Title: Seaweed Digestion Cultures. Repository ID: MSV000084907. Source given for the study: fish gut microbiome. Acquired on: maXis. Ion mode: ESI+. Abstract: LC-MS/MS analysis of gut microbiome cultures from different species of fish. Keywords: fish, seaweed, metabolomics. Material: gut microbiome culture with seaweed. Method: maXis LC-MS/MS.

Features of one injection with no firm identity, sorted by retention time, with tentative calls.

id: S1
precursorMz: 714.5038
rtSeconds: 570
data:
  - [313.2743, 10, "C19H37O3+"]
  - [415.2201, 11]
  - [433.2328, 100, "C19H39NaO7P+"]
  - [434.2375, 22]
  - [711.1589, 6]
  - [714.5030, 4, "C37H74NNaO8P+ (precursor)"]
Result: Tentative composition C37H74NNaO8P+. Likely class: Glycerophospholipids. (p = 0.60).
Ranked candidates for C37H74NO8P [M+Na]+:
0.24 LNAPE 16:0/N-16:0, CCCCCCCCCCCCCCCC(=O)NCCOP(=O)(O)OCC(O)COC(=O)CCCCCCCCCCCCCCC
0.76 something else

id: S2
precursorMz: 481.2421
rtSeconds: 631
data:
  - [123.0428, 64, "C5H8NaO2+"]
  - [179.0686, 38, "C8H12NaO3+"]
  - [181.0851, 45, "C8H14NaO3+"]
  - [193.0847, 44, "C9H14NaO3+"]
  - [195.1019, 30]
  - [197.0795, 21, "C8H14NaO4+"]
  - [209.0817, 42, "C11H13O4+"]
  - [223.0947, 34, "C10H16NaO4+"]
  - [235.0959, 27, "C11H16NaO4+"]
  - [235.1311, 23, "C12H20NaO3+"]
  - [237.1118, 100, "C11H18NaO4+"]
  - [251.0885, 22]
  - [251.1260, 27, "C12H20NaO4+"]
  - [253.1071, 24]
  - [267.1207, 21, "C12H20NaO5+"]
  - [277.1416, 21, "C14H22NaO4+"]
  - [291.1591, 19]
  - [293.1397, 33]
  - [295.1515, 37]
  - [309.1306, 19]
  - [349.1644, 19, "C17H26NaO6+"]
  - [479.2527, 50]
Result: C23H38NaO9+; most likely C23H38O9 as [M+Na]+. No structure assigned. (p = 0.76)

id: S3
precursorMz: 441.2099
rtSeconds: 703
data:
  - [121.0650, 18, "C8H9O+"]
  - [123.0430, 100, "C5H8NaO2+"]
  - [137.0581, 32, "C6H10NaO2+"]
  - [177.0886, 25, "C9H14NaO2+"]
  - [179.0707, 27, "C10H11O3+"]
  - [181.0836, 34, "C8H14NaO3+"]
  - [193.0875, 27, "C11H13O3+"]
  - [195.1031, 28, "C11H15O3+"]
  - [197.0787, 20, "C8H14NaO4+"]
  - [209.0808, 16]
  - [211.0933, 19]
  - [221.1149, 17, "C11H18NaO3+"]
  - [223.0941, 19, "C10H16NaO4+"]
  - [235.1299, 24]
  - [237.1086, 41]
  - [251.1264, 33, "C12H20NaO4+"]
  - [253.1030, 24]
  - [253.1400, 16]
  - [311.1489, 18]
  - [439.2005, 18]
  - [439.2325, 24]
  - [441.2126, 15, "C20H34NaO9+ (precursor)"]
Result: C20H34NaO9+; most likely C20H34O9 as [M+Na]+. No structure assigned. (p = 0.85)
